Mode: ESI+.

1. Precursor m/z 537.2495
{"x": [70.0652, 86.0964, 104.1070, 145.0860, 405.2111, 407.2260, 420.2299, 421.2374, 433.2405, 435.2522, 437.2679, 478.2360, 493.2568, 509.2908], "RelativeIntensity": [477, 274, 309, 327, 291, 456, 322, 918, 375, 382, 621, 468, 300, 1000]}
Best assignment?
Ion formula probably C32H33N4O4+. A better scan would help confirm this. tR 8.4 min.

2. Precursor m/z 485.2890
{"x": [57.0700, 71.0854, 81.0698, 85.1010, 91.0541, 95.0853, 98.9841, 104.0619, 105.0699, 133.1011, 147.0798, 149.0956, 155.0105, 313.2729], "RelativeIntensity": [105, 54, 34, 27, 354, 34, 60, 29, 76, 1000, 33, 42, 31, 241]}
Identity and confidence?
A weak lead: LPG 16:0, C22H45O9P, [M+H]+. Confidence 0.62. tR 7.6 min.
Peak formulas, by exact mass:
57.0700 = C4H9+
71.0854 = C5H11+
91.0541 = C7H7+
98.9841 = H4O4P+
105.0699 = C8H9+
133.1011 = C10H13+
149.0956 = C10H13O+
313.2729 = C19H37O3+

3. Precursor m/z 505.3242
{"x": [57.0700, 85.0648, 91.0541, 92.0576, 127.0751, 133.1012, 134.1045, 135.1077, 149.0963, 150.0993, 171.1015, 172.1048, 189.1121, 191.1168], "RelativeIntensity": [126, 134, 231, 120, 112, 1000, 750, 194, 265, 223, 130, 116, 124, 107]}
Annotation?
Low-mass fragments fit 171.1015 C9H15O3+, 149.0963 C10H13O+, 133.1012 C10H13+, 127.0751 C7H11O2+, 91.0541 C7H7+, 85.0648 C5H9O+, 57.0700 C4H9+. Possible markers: 91.0541 (benzyl or tropylium). tR 8.1 min.

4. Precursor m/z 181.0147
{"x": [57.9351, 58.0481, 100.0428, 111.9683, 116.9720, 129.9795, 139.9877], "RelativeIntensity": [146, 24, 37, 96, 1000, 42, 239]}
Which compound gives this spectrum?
Likely inorganic or metal-containing ion. Confidence 0.80. tR 7.8 min.

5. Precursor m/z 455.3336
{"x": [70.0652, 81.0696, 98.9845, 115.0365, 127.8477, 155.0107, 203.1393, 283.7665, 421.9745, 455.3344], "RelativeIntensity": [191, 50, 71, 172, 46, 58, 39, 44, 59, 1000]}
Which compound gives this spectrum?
Low-mass fragments fit 81.0696 C6H9+, 70.0652 C4H8N+. Possible markers: 70.0652 (proline immonium). tR 8.2 min.

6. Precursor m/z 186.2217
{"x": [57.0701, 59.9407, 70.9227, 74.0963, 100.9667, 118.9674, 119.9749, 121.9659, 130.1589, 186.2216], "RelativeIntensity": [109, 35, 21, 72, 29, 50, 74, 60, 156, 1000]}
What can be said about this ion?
The ion is C12H28N+. A better scan would help confirm this. Confidence 0.98. tR 8.2 min.
Peak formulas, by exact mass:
57.0701 = C4H9+
74.0963 = C4H12N+
130.1589 = C8H20N+ (loss of C4H8)
186.2216 = C12H28N+ precursor

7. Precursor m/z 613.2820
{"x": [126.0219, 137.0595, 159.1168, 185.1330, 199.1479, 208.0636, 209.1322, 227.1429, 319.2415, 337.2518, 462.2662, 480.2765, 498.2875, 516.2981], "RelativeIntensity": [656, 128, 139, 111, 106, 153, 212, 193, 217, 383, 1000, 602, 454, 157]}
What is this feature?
[M+NH4]+ of C26H45NO10S2; a weak lead is 3-Sulfocholyltaurine, CC(CCC(=O)NCCS(=O)(=O)O)C1CCC2C3C(O)CC4CC(OS(=O)(=O)O)CCC4(C)C3CC(O)C12C or something close to it. Likely class: Steroids and steroid derivatives. Confidence 0.52. tR 7.9 min.
Possible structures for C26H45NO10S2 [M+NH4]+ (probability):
3-Sulfocholyltaurine, CC(CCC(=O)NCCS(=O)(=O)O)C1CCC2C3C(O)CC4CC(OS(=O)(=O)O)CCC4(C)C3CC(O)C12C, p=26%
CC(CCC(=O)NCCS(=O)(=O)O)C1CCC2C3C(OS(=O)(=O)O)CC4CC(O)CCC4(C)C3CC(O)C12C, p=16%
other, p=58%
Peak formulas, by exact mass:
126.0219 = C2H8NO3S+
137.0595 = C8H9O2+
159.1168 = C12H15+
185.1330 = C14H17+
199.1479 = C15H19+
208.0636 = C7H14NO4S+
227.1429 = C16H19O+
516.2981 = C26H46NO7S+ (loss of H3NO3S)

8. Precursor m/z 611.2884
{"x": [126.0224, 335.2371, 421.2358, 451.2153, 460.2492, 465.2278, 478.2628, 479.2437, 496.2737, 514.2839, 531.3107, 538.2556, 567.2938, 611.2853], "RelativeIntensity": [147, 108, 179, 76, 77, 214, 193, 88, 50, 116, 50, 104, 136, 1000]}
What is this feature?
Unknown. tR 7.5 min.

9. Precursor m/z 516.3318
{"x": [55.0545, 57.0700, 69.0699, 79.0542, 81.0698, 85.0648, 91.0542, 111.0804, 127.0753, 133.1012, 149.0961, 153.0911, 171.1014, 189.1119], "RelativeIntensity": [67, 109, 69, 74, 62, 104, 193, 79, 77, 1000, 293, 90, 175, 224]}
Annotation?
C30H46NO6+; most likely C30H42O6 as [M+NH4]+. No structure assigned. Confidence 0.75. tR 8.2 min.
Peak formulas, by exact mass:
55.0545 = C4H7+
57.0700 = C4H9+
69.0699 = C5H9+
79.0542 = C6H7+
81.0698 = C6H9+
85.0648 = C5H9O+
91.0542 = C7H7+
111.0804 = C7H11O+
127.0753 = C7H11O2+
133.1012 = C10H13+
149.0961 = C10H13O+
153.0911 = C9H13O2+
171.1014 = C9H15O3+
189.1119 = C9H17O4+

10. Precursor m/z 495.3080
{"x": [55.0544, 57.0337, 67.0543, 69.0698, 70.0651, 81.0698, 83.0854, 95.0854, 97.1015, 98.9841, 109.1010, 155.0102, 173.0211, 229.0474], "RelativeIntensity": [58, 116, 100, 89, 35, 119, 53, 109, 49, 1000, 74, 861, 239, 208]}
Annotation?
C24H48O8P+; most likely C24H47O8P as [M+H]+. No structure assigned. Likely class: Glycerophospholipids. Confidence 0.99. tR 8.0 min.
Peak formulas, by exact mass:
55.0544 = C4H7+
57.0337 = C3H5O+
67.0543 = C5H7+
69.0698 = C5H9+
81.0698 = C6H9+
83.0854 = C6H11+
95.0854 = C7H11+
97.1015 = C7H13+
98.9841 = H4O4P+
109.1010 = C8H13+
155.0102 = C3H8O5P+
173.0211 = C3H10O6P+
229.0474 = C6H14O7P+

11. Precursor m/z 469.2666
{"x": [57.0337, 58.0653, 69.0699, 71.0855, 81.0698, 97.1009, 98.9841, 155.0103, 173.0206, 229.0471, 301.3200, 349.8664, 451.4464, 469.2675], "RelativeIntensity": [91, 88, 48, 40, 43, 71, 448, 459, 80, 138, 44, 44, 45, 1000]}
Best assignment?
Ion formula probably C22H42KN2O6+. Another ion of the same compound would help confirm this. Confidence 0.54. tR 7.5 min.
Peak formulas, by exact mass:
57.0337 = C3H5O+
58.0653 = C3H8N+
69.0699 = C5H9+
71.0855 = C5H11+
81.0698 = C6H9+
97.1009 = C7H13+
98.9841 = C2H4KO2+
155.0103 = C5H8KO3+
173.0206 = C5H10KO4+
229.0471 = C8H14KO5+
301.3200 = C18H41N2O+
469.2675 = C22H42KN2O6+ precursor

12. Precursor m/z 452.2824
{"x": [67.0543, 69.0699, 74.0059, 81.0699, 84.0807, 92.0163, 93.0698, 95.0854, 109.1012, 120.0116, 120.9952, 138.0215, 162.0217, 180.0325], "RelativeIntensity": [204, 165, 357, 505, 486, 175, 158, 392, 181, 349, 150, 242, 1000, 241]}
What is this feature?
[M+H]+ of C25H41NO4S; best candidate, uncertain: CC(=O)NC(CS(=O)CC=C(C)CCC=C(C)CCC=C(C)CCC=C(C)C)C(=O)O. Confidence 0.52. tR 7.7 min.
Possible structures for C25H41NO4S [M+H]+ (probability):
CC(=O)NC(CS(=O)CC=C(C)CCC=C(C)CCC=C(C)CCC=C(C)C)C(=O)O, p=52%
other, p=48%
Peak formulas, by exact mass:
67.0543 = C5H7+
69.0699 = C5H9+
74.0059 = C2H4NS+
81.0699 = C6H9+
84.0807 = C5H10N+
92.0163 = C2H6NOS+
93.0698 = C7H9+
95.0854 = C7H11+
109.1012 = C8H13+
120.0116 = C3H6NO2S+
120.9952 = C3H5O3S+
138.0215 = C3H8NO3S+
162.0217 = C5H8NO3S+
180.0325 = C5H10NO4S+

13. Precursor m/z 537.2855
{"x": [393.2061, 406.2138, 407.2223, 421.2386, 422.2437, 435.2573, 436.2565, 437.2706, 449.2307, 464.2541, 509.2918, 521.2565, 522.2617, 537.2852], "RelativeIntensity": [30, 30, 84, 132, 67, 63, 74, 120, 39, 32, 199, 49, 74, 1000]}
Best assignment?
Ion formula probably C33H37N4O3+. Confidence 0.52. tR 8.3 min.
Peak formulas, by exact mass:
393.2061 = C26H25N4+
406.2138 = C24H28N3O3+
407.2223 = C27H27N4+
421.2386 = C28H29N4+
422.2437 = C25H32N3O3+
435.2573 = C31H33NO+•
437.2706 = C29H33N4+
509.2918 = C32H37N4O2+ (loss of CO)
521.2565 = C32H33N4O3+ (loss of CH4)
522.2617 = C32H34N4O3+•
537.2852 = C33H37N4O3+ precursor

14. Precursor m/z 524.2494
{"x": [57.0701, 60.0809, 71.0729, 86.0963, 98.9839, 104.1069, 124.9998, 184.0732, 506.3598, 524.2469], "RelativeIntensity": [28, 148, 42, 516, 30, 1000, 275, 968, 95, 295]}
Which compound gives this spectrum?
Low-mass fragments fit 104.1069 C5H14NO+, 86.0963 C5H12N+, 60.0809 C3H10N+. Possible markers: 104.1069 (choline). tR 8.1 min.

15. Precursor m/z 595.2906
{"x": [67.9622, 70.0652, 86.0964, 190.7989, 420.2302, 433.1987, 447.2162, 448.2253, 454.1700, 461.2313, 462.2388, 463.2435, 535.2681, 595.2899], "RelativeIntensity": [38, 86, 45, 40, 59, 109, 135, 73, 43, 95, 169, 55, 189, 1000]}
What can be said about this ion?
Mass differences fit C2H4O2 to 535.2681. Low-mass fragments fit 86.0964 C5H12N+, 70.0652 C4H8N+. Possible markers: 86.0964 (leucine or isoleucine immonium), 70.0652 (proline immonium). tR 8.3 min.

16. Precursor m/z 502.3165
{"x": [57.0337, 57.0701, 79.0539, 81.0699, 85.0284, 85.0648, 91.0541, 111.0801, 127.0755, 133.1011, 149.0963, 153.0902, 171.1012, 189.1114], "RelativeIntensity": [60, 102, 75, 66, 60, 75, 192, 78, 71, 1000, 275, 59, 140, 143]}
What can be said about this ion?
Likely CCCc1ccc(C2OC(C(O)CO)C3OC(c4ccc(CCC)cc4)OC(CCC)C3O2)cc1 (C29H40O6, [M+NH4]+). Likely class: Benzene and substituted derivatives. Confidence 0.79. tR 7.6 min.
Possible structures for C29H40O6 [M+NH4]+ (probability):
CCCc1ccc(C2OC(C(O)CO)C3OC(c4ccc(CCC)cc4)OC(CCC)C3O2)cc1, p=79%
other, p=21%
Peak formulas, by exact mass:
57.0337 = C3H5O+
57.0701 = C4H9+
79.0539 = C6H7+
81.0699 = C6H9+
85.0284 = C4H5O2+
85.0648 = C5H9O+
91.0541 = C7H7+ benzyl/tropylium
111.0801 = C7H11O+
127.0755 = C7H11O2+
133.1011 = C10H13+
149.0963 = C10H13O+
153.0902 = C9H13O2+
171.1012 = C9H15O3+
189.1114 = C9H17O4+

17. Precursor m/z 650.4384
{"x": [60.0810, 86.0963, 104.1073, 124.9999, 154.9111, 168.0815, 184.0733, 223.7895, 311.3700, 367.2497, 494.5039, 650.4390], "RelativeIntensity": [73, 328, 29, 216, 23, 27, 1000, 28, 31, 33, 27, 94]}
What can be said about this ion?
Probably PC 25:1;O, C33H65NO9P, as [M]+. Confidence 0.70. tR 8.2 min.
Peak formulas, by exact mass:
60.0810 = C3H10N+
86.0963 = C5H12N+
124.9999 = C2H6O4P+
184.0733 = C5H15NO4P+
650.4390 = C33H65NO9P+ precursor

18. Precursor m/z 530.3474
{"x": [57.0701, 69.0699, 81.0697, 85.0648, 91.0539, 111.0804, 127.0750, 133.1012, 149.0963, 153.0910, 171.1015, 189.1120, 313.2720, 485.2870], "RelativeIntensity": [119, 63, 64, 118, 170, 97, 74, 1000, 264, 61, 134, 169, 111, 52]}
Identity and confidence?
C31H48NO6+; most likely C31H44O6 as [M+NH4]+. No structure assigned. Likely class: Benzene and substituted derivatives. Confidence 0.90. tR 7.6 min.
Peak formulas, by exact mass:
57.0701 = C4H9+
69.0699 = C5H9+
81.0697 = C6H9+
85.0648 = C5H9O+
91.0539 = C7H7+
111.0804 = C7H11O+
127.0750 = C7H11O2+
133.1012 = C10H13+
149.0963 = C10H13O+
153.0910 = C9H13O2+
171.1015 = C9H15O3+
189.1120 = C9H17O4+

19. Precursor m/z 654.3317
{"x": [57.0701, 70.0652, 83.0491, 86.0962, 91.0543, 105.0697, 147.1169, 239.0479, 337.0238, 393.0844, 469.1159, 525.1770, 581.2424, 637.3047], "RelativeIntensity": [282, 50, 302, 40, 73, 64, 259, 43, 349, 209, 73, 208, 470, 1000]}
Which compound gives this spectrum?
[M+NH4]+ of C33H50O8P2; best candidate, uncertain: CC(C)(C)c1ccc(OP2(=O)OCC3(CO2)COP(=O)(Oc2ccc(C(C)(C)C)cc2C(C)(C)C)OC3)c(C(C)(C)C)c1. Confidence 0.51. tR 8.4 min.
Possible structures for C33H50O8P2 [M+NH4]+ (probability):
CC(C)(C)c1ccc(OP2(=O)OCC3(CO2)COP(=O)(Oc2ccc(C(C)(C)C)cc2C(C)(C)C)OC3)c(C(C)(C)C)c1, p=51%
other, p=49%
Peak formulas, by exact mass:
57.0701 = C4H9+
83.0491 = C5H7O+
91.0543 = C7H7+
105.0697 = C8H9+
147.1169 = C11H15+
337.0238 = C11H15O8P2+
393.0844 = C15H23O8P2+
469.1159 = C21H27O8P2+
581.2424 = C29H43O8P2+ (loss of C4H11N)
637.3047 = C33H51O8P2+ (loss of NH3)

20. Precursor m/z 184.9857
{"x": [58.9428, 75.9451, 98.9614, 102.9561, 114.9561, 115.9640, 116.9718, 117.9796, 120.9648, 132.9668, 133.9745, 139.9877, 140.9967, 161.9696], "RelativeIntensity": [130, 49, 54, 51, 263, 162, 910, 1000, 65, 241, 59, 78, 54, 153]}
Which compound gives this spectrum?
Likely inorganic or metal-containing ion. Confidence 0.80. tR 8.0 min.

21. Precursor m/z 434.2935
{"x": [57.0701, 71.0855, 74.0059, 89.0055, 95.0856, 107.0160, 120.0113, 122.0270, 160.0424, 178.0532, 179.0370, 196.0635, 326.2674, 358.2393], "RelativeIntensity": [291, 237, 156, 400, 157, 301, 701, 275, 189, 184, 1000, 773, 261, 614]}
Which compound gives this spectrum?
[M+H]+ of C22H43NO5S; a weak lead is CCCCCCCCCCCCCCCC(=O)NC(CSCC(O)CO)C(=O)O or something close to it. Likely class: Carboxylic acids and derivatives. Confidence 0.50. tR 7.8 min.
Possible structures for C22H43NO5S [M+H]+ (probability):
CCCCCCCCCCCCCCCC(=O)NC(CSCC(O)CO)C(=O)O, p=50%
CCCCCCCCCCCCCCCC(=O)NC(CSC(CO)CO)C(=O)O, p=9%
other, p=41%
Peak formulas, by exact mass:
57.0701 = C4H9+
71.0855 = C5H11+
74.0059 = C2H4NS+
89.0055 = C3H5OS+
95.0856 = C7H11+
107.0160 = C3H7O2S+
120.0113 = C3H6NO2S+
122.0270 = C3H8NO2S+
160.0424 = C6H10NO2S+
178.0532 = C6H12NO3S+
179.0370 = C6H11O4S+
196.0635 = C6H14NO4S+
326.2674 = C19H36NO3+
358.2393 = C19H36NO3S+ (loss of C3H8O2)

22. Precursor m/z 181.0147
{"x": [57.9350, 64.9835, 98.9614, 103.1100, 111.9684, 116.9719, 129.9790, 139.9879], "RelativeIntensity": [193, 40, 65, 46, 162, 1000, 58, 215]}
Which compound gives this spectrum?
Likely inorganic or metal-containing ion. Confidence 0.80. tR 8.4 min.

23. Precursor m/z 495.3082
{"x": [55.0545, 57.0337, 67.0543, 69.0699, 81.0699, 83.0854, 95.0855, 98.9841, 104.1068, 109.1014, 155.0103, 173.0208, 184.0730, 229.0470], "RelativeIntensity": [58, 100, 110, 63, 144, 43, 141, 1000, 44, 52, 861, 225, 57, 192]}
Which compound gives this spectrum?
C24H48O8P+; most likely C24H47O8P as [M+H]+. No structure assigned. Likely class: Glycerophospholipids. Confidence 0.99. tR 7.6 min.
Peak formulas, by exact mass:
55.0545 = C4H7+
57.0337 = C3H5O+
67.0543 = C5H7+
69.0699 = C5H9+
81.0699 = C6H9+
83.0854 = C6H11+
95.0855 = C7H11+
98.9841 = H4O4P+
109.1014 = C8H13+
155.0103 = C3H8O5P+
173.0208 = C3H10O6P+
229.0470 = C6H14O7P+

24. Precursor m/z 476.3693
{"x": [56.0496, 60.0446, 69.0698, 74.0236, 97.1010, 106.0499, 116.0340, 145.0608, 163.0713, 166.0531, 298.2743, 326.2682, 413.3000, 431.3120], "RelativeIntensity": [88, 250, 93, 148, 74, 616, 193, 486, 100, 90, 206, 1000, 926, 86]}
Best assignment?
C24H50N3O6+; most likely C24H46N2O6 as [M+NH4]+. No structure assigned. Confidence 0.73. tR 7.5 min.
Peak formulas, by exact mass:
56.0496 = C3H6N+
60.0446 = C2H6NO+
69.0698 = C5H9+
74.0236 = C2H4NO2+
97.1010 = C7H13+
106.0499 = C3H8NO3+
116.0340 = C4H6NO3+
145.0608 = C5H9N2O3+
163.0713 = C5H11N2O4+
298.2743 = C18H36NO2+
326.2682 = C19H36NO3+
413.3000 = C22H41N2O5+ (loss of C2H9NO)
431.3120 = C22H43N2O6+ (loss of C2H7N)

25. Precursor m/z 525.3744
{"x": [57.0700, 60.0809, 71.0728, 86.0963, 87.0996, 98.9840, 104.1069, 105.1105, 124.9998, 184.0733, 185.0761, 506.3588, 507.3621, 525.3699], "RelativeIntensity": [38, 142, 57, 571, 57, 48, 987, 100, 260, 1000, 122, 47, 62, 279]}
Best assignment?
The ion is C26H55NO7P+. Likely class: Glycerophospholipids. What was isolated is the M+1 isotope of that ion. Confidence 0.97. tR 8.1 min.

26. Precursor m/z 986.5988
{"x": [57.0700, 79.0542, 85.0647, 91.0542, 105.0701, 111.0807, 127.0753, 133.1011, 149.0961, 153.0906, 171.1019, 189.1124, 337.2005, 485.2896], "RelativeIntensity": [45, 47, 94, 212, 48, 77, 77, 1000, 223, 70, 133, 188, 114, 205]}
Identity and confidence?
Likely CCCc1ccc(C2OC(C(O)CO)C3OC(c4ccc(CCC)cc4)OC(CCC)C3O2)cc1 (C29H40O6, [2M+NH4]+). Another ion of the same compound would help confirm this. Confidence 0.74. tR 8.1 min.
Peak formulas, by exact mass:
57.0700 = C4H9+
79.0542 = C6H7+
85.0647 = C5H9O+
91.0542 = C7H7+ benzyl/tropylium
105.0701 = C8H9+
111.0807 = C7H11O+
127.0753 = C7H11O2+
133.1011 = C10H13+
149.0961 = C10H13O+
153.0906 = C9H13O2+
171.1019 = C9H15O3+
189.1124 = C9H17O4+
337.2005 = C19H29O5+
485.2896 = C29H41O6+

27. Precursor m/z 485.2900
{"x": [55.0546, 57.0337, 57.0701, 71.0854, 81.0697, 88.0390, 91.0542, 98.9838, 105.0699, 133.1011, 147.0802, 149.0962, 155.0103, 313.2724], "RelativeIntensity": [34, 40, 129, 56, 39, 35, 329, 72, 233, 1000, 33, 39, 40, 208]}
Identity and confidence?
A weak lead: LPG 16:0, C22H45O9P, [M+H]+. Confidence 0.62. tR 8.0 min.
Peak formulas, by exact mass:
57.0701 = C4H9+
71.0854 = C5H11+
91.0542 = C7H7+
98.9838 = H4O4P+
105.0699 = C8H9+
133.1011 = C10H13+
313.2724 = C19H37O3+

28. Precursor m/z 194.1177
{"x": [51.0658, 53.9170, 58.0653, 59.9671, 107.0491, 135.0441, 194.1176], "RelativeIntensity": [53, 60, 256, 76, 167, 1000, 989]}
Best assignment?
[M]+ of C11H16NO2; best candidate, uncertain: (4-carboxyphenyl)methyl-trimethylazanium, C[N+](C)(C)Cc1ccc(C(=O)O)cc1. Confidence 0.57. tR 7.9 min.
Possible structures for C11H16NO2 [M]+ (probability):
(4-carboxyphenyl)methyl-trimethylazanium, C[N+](C)(C)Cc1ccc(C(=O)O)cc1, p=57%
(3-carboxyphenyl)methyl-trimethylazanium, C[N+](C)(C)Cc1cccc(C(=O)O)c1, p=6%
other, p=37%
Peak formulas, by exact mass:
58.0653 = C3H8N+
107.0491 = C7H7O+ (loss of C4H9NO)
135.0441 = C8H7O2+ (loss of C3H9N)
194.1176 = C11H16NO2+ precursor

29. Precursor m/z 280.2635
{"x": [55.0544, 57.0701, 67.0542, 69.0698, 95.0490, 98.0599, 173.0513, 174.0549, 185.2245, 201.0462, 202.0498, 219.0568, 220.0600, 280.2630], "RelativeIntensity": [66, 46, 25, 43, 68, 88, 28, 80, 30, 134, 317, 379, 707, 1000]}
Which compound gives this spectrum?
Ion formula probably C18H34NO+. A better scan would help confirm this. tR 7.9 min.

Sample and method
Organism or sample type: Mus musculus
Acquired on: Q Exactive
Study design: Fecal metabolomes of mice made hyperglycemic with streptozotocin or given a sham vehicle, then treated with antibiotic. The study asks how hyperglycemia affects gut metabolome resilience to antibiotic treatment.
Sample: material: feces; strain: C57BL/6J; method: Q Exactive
Dataset: Hyperglycemic Gut Antibiotic Resilience
